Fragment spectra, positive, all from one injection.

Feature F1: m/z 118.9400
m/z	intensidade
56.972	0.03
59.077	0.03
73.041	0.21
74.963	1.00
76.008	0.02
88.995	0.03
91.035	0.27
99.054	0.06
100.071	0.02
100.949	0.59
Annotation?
Likely inorganic or metal-containing ion. Retention time: 373 s.

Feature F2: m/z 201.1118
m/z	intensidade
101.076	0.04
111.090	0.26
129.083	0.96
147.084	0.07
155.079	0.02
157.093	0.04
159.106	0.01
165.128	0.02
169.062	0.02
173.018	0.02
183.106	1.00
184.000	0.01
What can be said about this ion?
Best ion formula, uncertain: C10H17O4+. A better scan would help confirm this. Much of the strong signal is not assigned to this ion. Retention time: 373 s.

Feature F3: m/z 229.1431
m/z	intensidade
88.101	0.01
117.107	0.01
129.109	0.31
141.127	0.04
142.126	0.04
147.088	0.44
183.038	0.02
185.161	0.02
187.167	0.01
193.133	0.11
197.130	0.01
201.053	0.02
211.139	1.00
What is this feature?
Best ion formula, uncertain: C12H21O4+. A better scan would help confirm this. Much of the strong signal is not assigned to this ion. Retention time: 374 s.

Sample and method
Acquired on: LTQ Orbitrap Velos (Thermo Scientific)
Preparation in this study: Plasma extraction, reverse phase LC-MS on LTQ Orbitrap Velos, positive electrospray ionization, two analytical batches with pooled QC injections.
Sample metadata: run type: pooled QC
Title: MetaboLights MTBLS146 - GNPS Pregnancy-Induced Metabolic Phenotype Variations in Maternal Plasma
